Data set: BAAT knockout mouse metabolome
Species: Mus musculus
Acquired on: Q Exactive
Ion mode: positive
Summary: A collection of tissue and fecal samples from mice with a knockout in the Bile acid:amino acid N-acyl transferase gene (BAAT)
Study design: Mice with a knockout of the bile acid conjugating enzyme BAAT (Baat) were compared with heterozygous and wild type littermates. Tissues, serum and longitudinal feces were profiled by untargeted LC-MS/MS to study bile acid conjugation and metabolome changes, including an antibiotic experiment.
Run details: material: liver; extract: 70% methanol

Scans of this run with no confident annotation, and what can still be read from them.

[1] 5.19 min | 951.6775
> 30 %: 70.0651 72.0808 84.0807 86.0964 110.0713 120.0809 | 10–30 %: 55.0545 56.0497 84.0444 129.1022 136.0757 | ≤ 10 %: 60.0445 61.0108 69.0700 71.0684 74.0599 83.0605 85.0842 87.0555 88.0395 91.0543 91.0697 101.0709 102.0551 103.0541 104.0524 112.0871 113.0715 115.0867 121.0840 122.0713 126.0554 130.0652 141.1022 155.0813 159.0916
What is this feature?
By mass alone: 159.0916 C10H11N2+, 136.0757 C8H10NO+, 130.0652 C9H8N+, 110.0713 C5H8N3+, 103.0541 C8H7+, 101.0709 C4H9N2O+, 91.0543 C7H7+, 87.0555 C3H7N2O+, 86.0964 C5H12N+, 84.0807 C5H10N+, 84.0444 C4H6NO+, 83.0605 C4H7N2+, 74.0599 C3H8NO+, 72.0808 C4H10N+, 70.0651 C4H8N+, 69.0700 C5H9+, 60.0445 C2H6NO+, 56.0497 C3H6N+, 55.0545 C4H7+. Commonly read as 136.0757 (tyrosine immonium), 110.0713 (histidine immonium), 86.0964 (leucine or isoleucine immonium), though other structures fit. No formula scored well. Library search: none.

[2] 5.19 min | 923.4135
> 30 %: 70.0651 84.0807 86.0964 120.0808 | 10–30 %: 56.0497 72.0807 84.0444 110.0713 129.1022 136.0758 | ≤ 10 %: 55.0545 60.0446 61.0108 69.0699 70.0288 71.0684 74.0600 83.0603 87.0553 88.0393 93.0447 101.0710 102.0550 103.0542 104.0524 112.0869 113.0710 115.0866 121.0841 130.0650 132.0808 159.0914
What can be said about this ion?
By mass alone: 159.0914 C10H11N2+, 136.0758 C8H10NO+, 130.0650 C9H8N+, 115.0866 C5H11N2O+, 110.0713 C5H8N3+, 103.0542 C8H7+, 102.0550 C4H8NO2+, 101.0710 C4H9N2O+, 87.0553 C3H7N2O+, 86.0964 C5H12N+, 84.0807 C5H10N+, 84.0444 C4H6NO+, 83.0603 C4H7N2+, 74.0600 C3H8NO+, 72.0807 C4H10N+, 70.0651 C4H8N+, 60.0446 C2H6NO+, 56.0497 C3H6N+, 55.0545 C4H7+. Commonly read as 136.0758 (tyrosine immonium), 110.0713 (histidine immonium), 86.0964 (leucine or isoleucine immonium), though other structures fit. No formula scored well. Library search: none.

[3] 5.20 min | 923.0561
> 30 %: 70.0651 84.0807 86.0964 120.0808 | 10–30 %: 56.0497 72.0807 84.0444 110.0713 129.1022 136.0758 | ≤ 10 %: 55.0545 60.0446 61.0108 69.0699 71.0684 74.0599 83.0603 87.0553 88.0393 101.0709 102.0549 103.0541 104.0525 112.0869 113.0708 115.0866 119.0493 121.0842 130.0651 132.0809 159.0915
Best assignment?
By mass alone: 159.0915 C10H11N2+, 136.0758 C8H10NO+, 130.0651 C9H8N+, 115.0866 C5H11N2O+, 110.0713 C5H8N3+, 103.0541 C8H7+, 102.0549 C4H8NO2+, 101.0709 C4H9N2O+, 86.0964 C5H12N+, 84.0807 C5H10N+, 84.0444 C4H6NO+, 83.0603 C4H7N2+, 74.0599 C3H8NO+, 72.0807 C4H10N+, 70.0651 C4H8N+, 60.0446 C2H6NO+, 56.0497 C3H6N+, 55.0545 C4H7+. Commonly read as 136.0758 (tyrosine immonium), 110.0713 (histidine immonium), 86.0964 (leucine or isoleucine immonium), though other structures fit. No formula scored well. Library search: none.

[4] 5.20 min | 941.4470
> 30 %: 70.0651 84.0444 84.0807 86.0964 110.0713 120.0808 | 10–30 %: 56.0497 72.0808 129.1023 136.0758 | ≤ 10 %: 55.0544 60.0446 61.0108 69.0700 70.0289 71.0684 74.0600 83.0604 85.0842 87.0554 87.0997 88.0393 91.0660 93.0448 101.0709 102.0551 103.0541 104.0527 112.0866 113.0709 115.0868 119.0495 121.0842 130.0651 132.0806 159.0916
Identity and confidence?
By mass alone: 159.0916 C10H11N2+, 136.0758 C8H10NO+, 130.0651 C9H8N+, 115.0868 C5H11N2O+, 110.0713 C5H8N3+, 103.0541 C8H7+, 102.0551 C4H8NO2+, 101.0709 C4H9N2O+, 86.0964 C5H12N+, 84.0807 C5H10N+, 84.0444 C4H6NO+, 83.0604 C4H7N2+, 74.0600 C3H8NO+, 72.0808 C4H10N+, 70.0651 C4H8N+, 69.0700 C5H9+, 56.0497 C3H6N+, 55.0544 C4H7+. Commonly read as 136.0758 (tyrosine immonium), 110.0713 (histidine immonium), 86.0964 (leucine or isoleucine immonium), though other structures fit. No formula scored well. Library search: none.

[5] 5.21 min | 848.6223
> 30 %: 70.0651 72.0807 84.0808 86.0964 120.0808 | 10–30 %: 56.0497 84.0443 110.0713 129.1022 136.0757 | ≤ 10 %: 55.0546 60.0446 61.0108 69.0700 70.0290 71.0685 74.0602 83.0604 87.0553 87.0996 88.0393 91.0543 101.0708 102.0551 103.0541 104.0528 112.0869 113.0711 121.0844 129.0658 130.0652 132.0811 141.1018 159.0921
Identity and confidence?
By mass alone: 159.0921 C10H11N2+, 136.0757 C8H10NO+, 110.0713 C5H8N3+, 103.0541 C8H7+, 102.0551 C4H8NO2+, 101.0708 C4H9N2O+, 91.0543 C7H7+, 87.0553 C3H7N2O+, 86.0964 C5H12N+, 84.0808 C5H10N+, 84.0443 C4H6NO+, 83.0604 C4H7N2+, 74.0602 C3H8NO+, 72.0807 C4H10N+, 70.0651 C4H8N+, 69.0700 C5H9+, 60.0446 C2H6NO+, 56.0497 C3H6N+, 55.0546 C4H7+. Commonly read as 110.0713 (histidine immonium), 86.0964 (leucine or isoleucine immonium), 84.0808 (lysine or pipecolate immonium), though other structures fit. No formula scored well. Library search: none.

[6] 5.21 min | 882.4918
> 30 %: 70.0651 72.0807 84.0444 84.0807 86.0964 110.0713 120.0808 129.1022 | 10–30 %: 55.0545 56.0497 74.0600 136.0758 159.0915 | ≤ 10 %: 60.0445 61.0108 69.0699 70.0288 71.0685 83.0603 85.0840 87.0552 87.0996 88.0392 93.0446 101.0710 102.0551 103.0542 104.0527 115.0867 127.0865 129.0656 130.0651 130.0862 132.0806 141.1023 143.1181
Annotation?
By mass alone: 159.0915 C10H11N2+, 136.0758 C8H10NO+, 130.0651 C9H8N+, 110.0713 C5H8N3+, 103.0542 C8H7+, 102.0551 C4H8NO2+, 101.0710 C4H9N2O+, 93.0446 C5H5N2+, 88.0392 C3H6NO2+, 87.0552 C3H7N2O+, 86.0964 C5H12N+, 84.0807 C5H10N+, 84.0444 C4H6NO+, 83.0603 C4H7N2+, 74.0600 C3H8NO+, 72.0807 C4H10N+, 70.0651 C4H8N+, 69.0699 C5H9+, 56.0497 C3H6N+, 55.0545 C4H7+. Commonly read as 136.0758 (tyrosine immonium), 110.0713 (histidine immonium), 86.0964 (leucine or isoleucine immonium), though other structures fit. No formula scored well. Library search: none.

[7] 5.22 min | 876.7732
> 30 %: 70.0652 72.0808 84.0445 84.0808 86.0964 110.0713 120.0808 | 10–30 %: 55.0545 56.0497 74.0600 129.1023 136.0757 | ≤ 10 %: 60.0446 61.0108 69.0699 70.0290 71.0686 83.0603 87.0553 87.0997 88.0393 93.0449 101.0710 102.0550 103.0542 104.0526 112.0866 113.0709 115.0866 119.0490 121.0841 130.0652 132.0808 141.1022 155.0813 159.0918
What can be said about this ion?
By mass alone: 159.0918 C10H11N2+, 136.0757 C8H10NO+, 110.0713 C5H8N3+, 102.0550 C4H8NO2+, 101.0710 C4H9N2O+, 87.0553 C3H7N2O+, 86.0964 C5H12N+, 84.0808 C5H10N+, 84.0445 C4H6NO+, 83.0603 C4H7N2+, 74.0600 C3H8NO+, 72.0808 C4H10N+, 70.0652 C4H8N+, 69.0699 C5H9+, 60.0446 C2H6NO+, 56.0497 C3H6N+, 55.0545 C4H7+. Commonly read as 136.0757 (tyrosine immonium), 110.0713 (histidine immonium), 86.0964 (leucine or isoleucine immonium), though other structures fit. No formula scored well. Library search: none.

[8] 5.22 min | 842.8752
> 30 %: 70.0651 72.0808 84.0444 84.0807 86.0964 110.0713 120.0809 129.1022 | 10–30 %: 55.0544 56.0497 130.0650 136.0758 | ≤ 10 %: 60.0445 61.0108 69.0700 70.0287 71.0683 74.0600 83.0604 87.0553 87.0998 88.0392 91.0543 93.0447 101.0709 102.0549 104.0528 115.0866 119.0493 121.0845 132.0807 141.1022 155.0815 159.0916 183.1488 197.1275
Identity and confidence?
By mass alone: 159.0916 C10H11N2+, 136.0758 C8H10NO+, 130.0650 C9H8N+, 110.0713 C5H8N3+, 102.0549 C4H8NO2+, 101.0709 C4H9N2O+, 91.0543 C7H7+, 87.0553 C3H7N2O+, 86.0964 C5H12N+, 84.0807 C5H10N+, 84.0444 C4H6NO+, 83.0604 C4H7N2+, 74.0600 C3H8NO+, 72.0808 C4H10N+, 70.0651 C4H8N+, 69.0700 C5H9+, 60.0445 C2H6NO+, 56.0497 C3H6N+, 55.0544 C4H7+. Commonly read as 136.0758 (tyrosine immonium), 110.0713 (histidine immonium), 86.0964 (leucine or isoleucine immonium), though other structures fit. No formula scored well. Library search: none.

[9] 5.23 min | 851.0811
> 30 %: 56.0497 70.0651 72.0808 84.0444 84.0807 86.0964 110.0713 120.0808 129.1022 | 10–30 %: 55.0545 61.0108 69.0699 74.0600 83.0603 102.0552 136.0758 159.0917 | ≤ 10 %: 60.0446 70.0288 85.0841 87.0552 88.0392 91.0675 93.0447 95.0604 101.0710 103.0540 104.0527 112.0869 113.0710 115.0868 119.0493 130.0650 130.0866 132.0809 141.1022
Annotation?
By mass alone: 159.0917 C10H11N2+, 141.1022 C7H13N2O+, 136.0758 C8H10NO+, 132.0809 C9H10N+, 130.0650 C9H8N+, 115.0868 C5H11N2O+, 110.0713 C5H8N3+, 103.0540 C8H7+, 102.0552 C4H8NO2+, 101.0710 C4H9N2O+, 93.0447 C5H5N2+, 88.0392 C3H6NO2+, 87.0552 C3H7N2O+, 86.0964 C5H12N+, 84.0807 C5H10N+, 84.0444 C4H6NO+, 83.0603 C4H7N2+, 74.0600 C3H8NO+, 72.0808 C4H10N+, 70.0651 C4H8N+, 70.0288 C3H4NO+, 69.0699 C5H9+, 56.0497 C3H6N+, 55.0545 C4H7+. Commonly read as 136.0758 (tyrosine immonium), 110.0713 (histidine immonium), 86.0964 (leucine or isoleucine immonium), though other structures fit. No formula scored well. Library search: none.

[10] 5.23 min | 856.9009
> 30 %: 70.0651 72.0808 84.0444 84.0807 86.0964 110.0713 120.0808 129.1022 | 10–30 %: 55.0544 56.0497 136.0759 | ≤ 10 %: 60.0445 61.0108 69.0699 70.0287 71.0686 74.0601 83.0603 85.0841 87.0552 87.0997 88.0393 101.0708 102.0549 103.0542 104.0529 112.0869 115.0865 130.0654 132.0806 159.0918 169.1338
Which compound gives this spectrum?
By mass alone: 159.0918 C10H11N2+, 136.0759 C8H10NO+, 110.0713 C5H8N3+, 103.0542 C8H7+, 102.0549 C4H8NO2+, 88.0393 C3H6NO2+, 86.0964 C5H12N+, 84.0807 C5H10N+, 84.0444 C4H6NO+, 83.0603 C4H7N2+, 74.0601 C3H8NO+, 72.0808 C4H10N+, 70.0651 C4H8N+, 69.0699 C5H9+, 60.0445 C2H6NO+, 56.0497 C3H6N+, 55.0544 C4H7+. Commonly read as 136.0759 (tyrosine immonium), 110.0713 (histidine immonium), 86.0964 (leucine or isoleucine immonium), though other structures fit. No formula scored well. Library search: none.

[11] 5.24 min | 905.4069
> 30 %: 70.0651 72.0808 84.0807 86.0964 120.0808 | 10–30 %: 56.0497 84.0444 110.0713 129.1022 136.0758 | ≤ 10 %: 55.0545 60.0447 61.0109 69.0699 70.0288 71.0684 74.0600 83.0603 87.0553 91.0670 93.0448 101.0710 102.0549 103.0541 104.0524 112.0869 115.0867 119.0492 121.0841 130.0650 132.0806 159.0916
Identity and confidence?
By mass alone: 159.0916 C10H11N2+, 136.0758 C8H10NO+, 130.0650 C9H8N+, 110.0713 C5H8N3+, 103.0541 C8H7+, 102.0549 C4H8NO2+, 101.0710 C4H9N2O+, 87.0553 C3H7N2O+, 86.0964 C5H12N+, 84.0807 C5H10N+, 84.0444 C4H6NO+, 74.0600 C3H8NO+, 72.0808 C4H10N+, 70.0651 C4H8N+, 60.0447 C2H6NO+, 56.0497 C3H6N+, 55.0545 C4H7+. Commonly read as 136.0758 (tyrosine immonium), 110.0713 (histidine immonium), 86.0964 (leucine or isoleucine immonium), though other structures fit. No formula scored well. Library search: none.

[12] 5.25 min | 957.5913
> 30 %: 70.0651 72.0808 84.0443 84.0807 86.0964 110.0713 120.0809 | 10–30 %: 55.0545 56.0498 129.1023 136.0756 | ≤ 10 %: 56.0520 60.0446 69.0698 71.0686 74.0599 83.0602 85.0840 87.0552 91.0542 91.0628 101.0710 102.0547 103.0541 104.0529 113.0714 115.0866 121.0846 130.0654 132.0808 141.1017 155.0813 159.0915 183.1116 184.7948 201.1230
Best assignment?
By mass alone: 159.0915 C10H11N2+, 136.0756 C8H10NO+, 130.0654 C9H8N+, 110.0713 C5H8N3+, 102.0547 C4H8NO2+, 101.0710 C4H9N2O+, 91.0542 C7H7+, 87.0552 C3H7N2O+, 86.0964 C5H12N+, 84.0807 C5H10N+, 84.0443 C4H6NO+, 74.0599 C3H8NO+, 72.0808 C4H10N+, 70.0651 C4H8N+, 69.0698 C5H9+, 60.0446 C2H6NO+, 56.0498 C3H6N+, 55.0545 C4H7+. Commonly read as 110.0713 (histidine immonium), 86.0964 (leucine or isoleucine immonium), 84.0807 (lysine or pipecolate immonium), though other structures fit. No formula scored well. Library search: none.

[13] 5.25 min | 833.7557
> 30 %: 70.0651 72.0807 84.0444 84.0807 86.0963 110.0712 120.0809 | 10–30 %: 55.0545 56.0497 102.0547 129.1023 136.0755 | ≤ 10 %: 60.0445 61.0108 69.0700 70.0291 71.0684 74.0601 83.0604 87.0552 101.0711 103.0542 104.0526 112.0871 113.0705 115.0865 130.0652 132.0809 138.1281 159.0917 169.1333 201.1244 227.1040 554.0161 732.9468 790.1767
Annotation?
By mass alone: 159.0917 C10H11N2+, 136.0755 C8H10NO+, 130.0652 C9H8N+, 110.0712 C5H8N3+, 103.0542 C8H7+, 102.0547 C4H8NO2+, 101.0711 C4H9N2O+, 87.0552 C3H7N2O+, 86.0963 C5H12N+, 84.0807 C5H10N+, 84.0444 C4H6NO+, 74.0601 C3H8NO+, 72.0807 C4H10N+, 70.0651 C4H8N+, 69.0700 C5H9+, 60.0445 C2H6NO+, 56.0497 C3H6N+, 55.0545 C4H7+. Commonly read as 136.0755 (tyrosine immonium), 110.0712 (histidine immonium), 86.0963 (leucine or isoleucine immonium), though other structures fit. No formula scored well. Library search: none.

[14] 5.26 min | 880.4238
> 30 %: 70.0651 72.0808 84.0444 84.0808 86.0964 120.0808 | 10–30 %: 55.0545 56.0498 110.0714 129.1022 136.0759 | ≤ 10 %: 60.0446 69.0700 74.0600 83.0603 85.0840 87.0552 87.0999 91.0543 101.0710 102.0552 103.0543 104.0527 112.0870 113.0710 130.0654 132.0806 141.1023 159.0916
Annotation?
By mass alone: 159.0916 C10H11N2+, 136.0759 C8H10NO+, 130.0654 C9H8N+, 110.0714 C5H8N3+, 103.0543 C8H7+, 102.0552 C4H8NO2+, 101.0710 C4H9N2O+, 91.0543 C7H7+, 87.0552 C3H7N2O+, 86.0964 C5H12N+, 84.0808 C5H10N+, 84.0444 C4H6NO+, 83.0603 C4H7N2+, 74.0600 C3H8NO+, 72.0808 C4H10N+, 70.0651 C4H8N+, 69.0700 C5H9+, 60.0446 C2H6NO+, 56.0498 C3H6N+, 55.0545 C4H7+. Commonly read as 136.0759 (tyrosine immonium), 110.0714 (histidine immonium), 86.0964 (leucine or isoleucine immonium), though other structures fit. No formula scored well. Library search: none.

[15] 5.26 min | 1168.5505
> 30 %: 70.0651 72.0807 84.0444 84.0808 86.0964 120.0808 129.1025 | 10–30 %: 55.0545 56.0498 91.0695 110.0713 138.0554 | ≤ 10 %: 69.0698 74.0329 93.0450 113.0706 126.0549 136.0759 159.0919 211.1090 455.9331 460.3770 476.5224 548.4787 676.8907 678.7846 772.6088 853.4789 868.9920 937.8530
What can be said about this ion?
By mass alone: 159.0919 C10H11N2+, 138.0554 C7H8NO2+, 136.0759 C8H10NO+, 126.0549 C6H8NO2+, 113.0706 C5H9N2O+, 110.0713 C5H8N3+, 93.0450 C5H5N2+, 86.0964 C5H12N+, 84.0808 C5H10N+, 84.0444 C4H6NO+, 72.0807 C4H10N+, 70.0651 C4H8N+, 69.0698 C5H9+, 56.0498 C3H6N+, 55.0545 C4H7+. Commonly read as 110.0713 (histidine immonium), 86.0964 (leucine or isoleucine immonium), 84.0808 (lysine or pipecolate immonium), though other structures fit. No formula scored well. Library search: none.
